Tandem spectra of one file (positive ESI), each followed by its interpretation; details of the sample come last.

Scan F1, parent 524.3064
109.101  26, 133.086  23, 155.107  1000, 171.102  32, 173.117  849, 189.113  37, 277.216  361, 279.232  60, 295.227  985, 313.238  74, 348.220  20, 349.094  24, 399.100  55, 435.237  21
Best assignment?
Tentative composition C24H46NO11+. Collision energy 20.
Assigned peaks: m/z 155.107 C9H15O2+; m/z 173.117 C9H17O3+; m/z 277.216 C18H29O2+; m/z 279.232 C18H31O2+; m/z 295.227 C18H31O3+; m/z 313.238 C18H33O4+

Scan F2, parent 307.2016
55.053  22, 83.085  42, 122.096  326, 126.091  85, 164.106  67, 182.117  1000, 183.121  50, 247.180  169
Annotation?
C17H27N2O3+; most likely C17H26N2O3 as [M+H]+. No structure assigned. A better scan would help confirm this. Collision energy 30.
Assigned peaks: m/z 122.096 C8H12N+; m/z 126.091 C7H12NO+; m/z 164.106 C10H14NO+; m/z 182.117 C10H16NO2+; m/z 247.180 C15H23N2O+

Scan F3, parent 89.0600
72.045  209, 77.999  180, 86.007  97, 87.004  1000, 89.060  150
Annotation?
Composition C4H9O2+; not identified further. Possibly formed in the source. Some main peaks are unassigned, so the spectrum may be mixed. Collision energy 10.

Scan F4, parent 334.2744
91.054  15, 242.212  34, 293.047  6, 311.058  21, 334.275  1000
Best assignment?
Composition C21H36NO2+; not identified further. Collision energy 20.
Assigned peaks: m/z 91.054 C7H7+; m/z 242.212 C14H28NO2+; m/z 334.275 precursor
Structure candidates, most likely first: benzyl-(2-decoxy-2-oxoethyl)-dimethylazanium, CCCCCCCCCCOC(=O)C[N+](C)(C)Cc1ccccc1 as [M]+, p=0.26; benzyl-dimethyl-(3-nonoxy-3-oxopropyl)azanium, CCCCCCCCCOC(=O)CC[N+](C)(C)Cc1ccccc1 as [M]+, p=0.11; benzyl N-tridecylcarbamate, CCCCCCCCCCCCCNC(=O)OCc1ccccc1 as [M+H]+, p=0.07; something else, p=0.56

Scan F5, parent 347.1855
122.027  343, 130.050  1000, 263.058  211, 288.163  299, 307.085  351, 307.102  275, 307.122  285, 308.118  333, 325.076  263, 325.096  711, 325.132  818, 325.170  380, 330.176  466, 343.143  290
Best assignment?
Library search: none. No confident formula. Low-mass fragments fit 130.050 C5H8NO3+. Collision energy 10.

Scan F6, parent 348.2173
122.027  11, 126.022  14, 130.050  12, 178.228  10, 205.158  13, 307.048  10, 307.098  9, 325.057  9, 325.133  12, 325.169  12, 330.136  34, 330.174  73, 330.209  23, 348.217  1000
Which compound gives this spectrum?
Composition C20H30NO4+; not identified further. Collision energy 10.

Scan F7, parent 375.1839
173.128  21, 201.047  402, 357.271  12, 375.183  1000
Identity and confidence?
[M+H]+ of C21H27ClN2O2, probably Hydroxyzine, OCCOCCN1CCN(C(c2ccccc2)c2ccc(Cl)cc2)CC1. Class: Benzene and substituted derivatives. Collision energy 10.
Assigned peaks: m/z 173.128 C8H17N2O2+ (piece *N1CCN(CCOCCO)CC1); m/z 201.047 C13H10Cl+ (piece *C(c1ccccc1)c1ccc(Cl)cc1); m/z 375.183 precursor
Structure candidates for C21H27ClN2O2 [M+H]+, most likely first: Hydroxyzine, OCCOCCN1CCN(C(c2ccccc2)c2ccc(Cl)cc2)CC1, p=0.90; something else, p=0.10

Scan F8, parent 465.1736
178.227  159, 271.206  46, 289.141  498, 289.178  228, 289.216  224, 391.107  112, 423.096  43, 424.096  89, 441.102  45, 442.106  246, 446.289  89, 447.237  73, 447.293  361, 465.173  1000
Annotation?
Composition C21H30NaO10+; not identified further. A better scan would help confirm this. Collision energy 10.

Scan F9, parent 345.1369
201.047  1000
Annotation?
Tentative composition C19H22ClN2O2+. Collision energy 15.
Assigned peaks: m/z 201.047 C13H10Cl+
Structure candidates for C19H21ClN2O2 [M+H]+, most likely first: De(carboxymethoxy) cetirizine acetic acid, O=C(O)CN1CCN(C(c2ccccc2)c2ccc(Cl)cc2)CC1, p=0.12; something else, p=0.88

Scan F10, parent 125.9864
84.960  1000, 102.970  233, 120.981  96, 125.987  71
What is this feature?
Reads as calcium adduct ion (CaC3H4NO2+). Collision energy 10.

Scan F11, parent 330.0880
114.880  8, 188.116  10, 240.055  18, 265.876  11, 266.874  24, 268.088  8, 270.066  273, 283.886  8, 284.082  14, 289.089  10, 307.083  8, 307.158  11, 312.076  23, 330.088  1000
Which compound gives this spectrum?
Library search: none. Ranked ion formulas (unconfirmed): C19H12N3O3+, score 0.65. Top candidate: [M+H]+ of C19H11N3O3. Neutral losses: C2H4O2 to 270.066. Collision energy 20.

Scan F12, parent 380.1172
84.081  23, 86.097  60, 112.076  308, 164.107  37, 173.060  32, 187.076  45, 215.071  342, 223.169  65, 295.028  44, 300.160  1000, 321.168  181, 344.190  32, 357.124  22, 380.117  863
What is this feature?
Tentative composition C18H22NO6S+. Collision energy 20.
Assigned peaks: m/z 86.097 C5H12N+; m/z 112.076 C6H10NO+; m/z 187.076 C12H11O2+; m/z 215.071 C13H11O3+; m/z 295.028 C13H11O6S+; m/z 300.160 C18H22NO3+; m/z 380.117 precursor
Structure candidates for C18H21NO6S [M+H]+, most likely first: O=C(C=CC=CC=Cc1ccc(OS(=O)(=O)O)c(O)c1)N1CCCCC1 (in silico), p=0.05; O=C(C=CC=CC=Cc1ccc(O)c(OS(=O)(=O)O)c1)N1CCCCC1 (in silico), p=0.05; something else, p=0.90

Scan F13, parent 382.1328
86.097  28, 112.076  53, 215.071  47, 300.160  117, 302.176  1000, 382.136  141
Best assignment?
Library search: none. Ranked ion formulas (unconfirmed): C18H24NO6S+, score 0.52. Under C18H24NO6S+: fragment formulas: 302.176 C18H24NO3+, 300.160 C18H22NO3+, 215.071 C13H11O3+, 112.076 C6H10NO+. Neutral losses: SO3 to 302.176. Collision energy 20.

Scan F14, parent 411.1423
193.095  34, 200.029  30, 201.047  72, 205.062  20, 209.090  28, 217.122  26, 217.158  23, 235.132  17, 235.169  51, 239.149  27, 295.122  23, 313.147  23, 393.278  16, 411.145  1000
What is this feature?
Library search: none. No confident formula. Collision energy 20.

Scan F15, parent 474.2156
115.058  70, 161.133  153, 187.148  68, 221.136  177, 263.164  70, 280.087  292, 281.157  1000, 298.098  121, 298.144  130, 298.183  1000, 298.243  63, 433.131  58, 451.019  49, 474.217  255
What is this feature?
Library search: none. No confident formula. Neutral losses: C6H8O6 to 298.183. Low-mass fragments fit 161.133 C12H17+. Collision energy 20.

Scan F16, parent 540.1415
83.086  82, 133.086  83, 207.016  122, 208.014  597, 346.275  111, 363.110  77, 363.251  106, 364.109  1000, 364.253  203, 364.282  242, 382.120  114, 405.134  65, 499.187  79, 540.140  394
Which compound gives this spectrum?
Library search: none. No confident formula. Neutral losses: C6H8O6 to 364.109. Low-mass fragments fit 83.086 C6H11+. Collision energy 20.

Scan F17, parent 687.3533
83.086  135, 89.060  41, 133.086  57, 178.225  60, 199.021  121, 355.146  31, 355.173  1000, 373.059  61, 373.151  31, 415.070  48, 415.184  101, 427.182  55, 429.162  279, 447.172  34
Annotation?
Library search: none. No confident formula. Low-mass fragments fit 133.086 C6H13O3+, 83.086 C6H11+. Collision energy 20.

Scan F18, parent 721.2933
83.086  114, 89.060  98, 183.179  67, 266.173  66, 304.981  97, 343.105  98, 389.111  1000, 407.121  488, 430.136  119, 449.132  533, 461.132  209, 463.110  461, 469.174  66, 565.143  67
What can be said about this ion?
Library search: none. No confident formula. Low-mass fragments fit 89.060 C4H9O2+, 83.086 C6H11+. Collision energy 20.

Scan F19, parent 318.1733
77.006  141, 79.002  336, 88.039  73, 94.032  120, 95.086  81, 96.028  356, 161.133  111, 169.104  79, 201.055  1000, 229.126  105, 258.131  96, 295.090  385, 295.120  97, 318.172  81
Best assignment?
Composition C15H28NO4S+; not identified further. A better scan would help confirm this. Some main peaks are unassigned, so the spectrum may be mixed. Collision energy 25.

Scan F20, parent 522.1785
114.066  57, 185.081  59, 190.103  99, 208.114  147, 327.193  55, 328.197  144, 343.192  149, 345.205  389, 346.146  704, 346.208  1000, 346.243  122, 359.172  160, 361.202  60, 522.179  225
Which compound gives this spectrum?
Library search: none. No confident formula. Neutral losses: C6H8O6 to 346.146. Low-mass fragments fit 114.066 C4H8N3O+. Collision energy 25.

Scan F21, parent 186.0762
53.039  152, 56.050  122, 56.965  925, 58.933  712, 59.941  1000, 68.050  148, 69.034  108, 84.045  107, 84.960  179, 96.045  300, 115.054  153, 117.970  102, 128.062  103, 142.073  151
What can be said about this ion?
C8H12NO4+; most likely C8H11NO4 as [M+H]+. No structure assigned. Some main peaks are unassigned, so the spectrum may be mixed. Collision energy 80.

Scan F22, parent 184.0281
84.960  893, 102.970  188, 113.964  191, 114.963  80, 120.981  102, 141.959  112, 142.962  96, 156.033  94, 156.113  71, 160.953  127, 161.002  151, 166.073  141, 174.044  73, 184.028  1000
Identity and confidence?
Reads as inorganic or metal-containing ion. Collision energy 15.

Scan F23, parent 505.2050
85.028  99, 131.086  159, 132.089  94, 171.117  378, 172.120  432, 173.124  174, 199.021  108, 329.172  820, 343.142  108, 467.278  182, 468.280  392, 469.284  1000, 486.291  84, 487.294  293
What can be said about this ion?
Tentative composition C24H34NaO10+. Some main peaks are unassigned, so the spectrum may be mixed. Collision energy 40.

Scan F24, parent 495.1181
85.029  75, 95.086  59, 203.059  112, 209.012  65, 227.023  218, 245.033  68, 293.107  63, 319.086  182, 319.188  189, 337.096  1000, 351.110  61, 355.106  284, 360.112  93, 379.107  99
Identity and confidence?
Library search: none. Ranked ion formulas (unconfirmed): C20H23N4O9S+, score 0.08. Neutral losses: C6H8O6 to 319.086. Low-mass fragments fit 95.086 C7H11+, 85.029 C4H5O2+. Collision energy 40.

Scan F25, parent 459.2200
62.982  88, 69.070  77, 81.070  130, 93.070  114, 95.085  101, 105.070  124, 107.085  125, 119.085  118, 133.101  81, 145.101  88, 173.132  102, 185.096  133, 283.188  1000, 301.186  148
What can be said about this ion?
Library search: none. No confident formula. Neutral losses: C6H8O6 to 283.188. Low-mass fragments fit 145.101 C11H13+, 133.101 C10H13+, 107.085 C8H11+, 105.070 C8H9+, 95.085 C7H11+, 93.070 C7H9+, 81.070 C6H9+, 69.070 C5H9+. Collision energy 50.

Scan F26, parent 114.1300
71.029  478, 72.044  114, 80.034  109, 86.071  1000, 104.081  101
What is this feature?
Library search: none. No confident formula. Collision energy 40.

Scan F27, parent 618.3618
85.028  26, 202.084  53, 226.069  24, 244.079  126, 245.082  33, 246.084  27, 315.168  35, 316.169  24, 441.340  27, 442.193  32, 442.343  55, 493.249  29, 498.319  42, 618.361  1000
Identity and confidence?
Tentative composition C32H53NNaO9+. Collision energy 30.
Assigned peaks: m/z 85.028 C4H5O2+; m/z 202.084 C10H13NNaO2+; m/z 226.069 C8H13NNaO5+; m/z 244.079 C8H15NNaO6+; m/z 315.168 C15H25NO6+•; m/z 316.169 C22H22NO+; m/z 442.343 C27H47NaO3+•; m/z 498.319 C28H45NNaO5+; m/z 618.361 precursor
Structure candidates for C32H53NO9 [M+Na]+, most likely first: CC(=O)NC1C(OC2CCC3(C)C(CCC4C3CC(O)C3(C)C(C(C)CCC(=O)O)CCC43)C2)OC(CO)C(O)C1O, p=0.20; CC(=O)NC1C(OC2CCC3(C)C(C2)CC(O)C2C3CCC3(C)C(C(C)CCC(=O)O)CCC23)OC(CO)C(O)C1O, p=0.07; CC(=O)NC1C(OC2CCC3(C)C(C2)C(O)CC2C4CCC(C(C)CCC(=O)O)C4(C)CCC23)OC(CO)C(O)C1O, p=0.06; CC(=O)NC1C(OC2CC3C4CCC(C(C)CCC(=O)O)C4(C)CCC3C3(C)CCC(O)CC23)OC(CO)C(O)C1O, p=0.04; something else, p=0.63

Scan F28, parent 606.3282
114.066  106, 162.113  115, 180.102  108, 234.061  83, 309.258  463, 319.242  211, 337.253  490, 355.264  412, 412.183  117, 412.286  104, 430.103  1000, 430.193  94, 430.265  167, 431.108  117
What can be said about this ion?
Tentative composition C32H48NO10+. Collision energy 30.
Assigned peaks: m/z 162.113 C7H16NO3+; m/z 180.102 C10H14NO2+; m/z 234.061 C8H12NO7+; m/z 309.258 C23H33+; m/z 319.242 C24H31+; m/z 337.253 C24H33O+; m/z 355.264 C24H35O2+; m/z 412.286 C26H38NO3+; m/z 430.265 C18H40NO10+

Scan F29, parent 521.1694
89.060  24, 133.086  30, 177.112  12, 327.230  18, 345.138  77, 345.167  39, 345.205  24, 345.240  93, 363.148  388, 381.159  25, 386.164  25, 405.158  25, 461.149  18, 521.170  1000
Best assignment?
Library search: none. No confident formula. Neutral losses: C6H8O6 to 345.138. Low-mass fragments fit 133.086 C6H13O3+, 89.060 C4H9O2+. Collision energy 20.

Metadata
Organism listed for the study: Homo sapiens
Title: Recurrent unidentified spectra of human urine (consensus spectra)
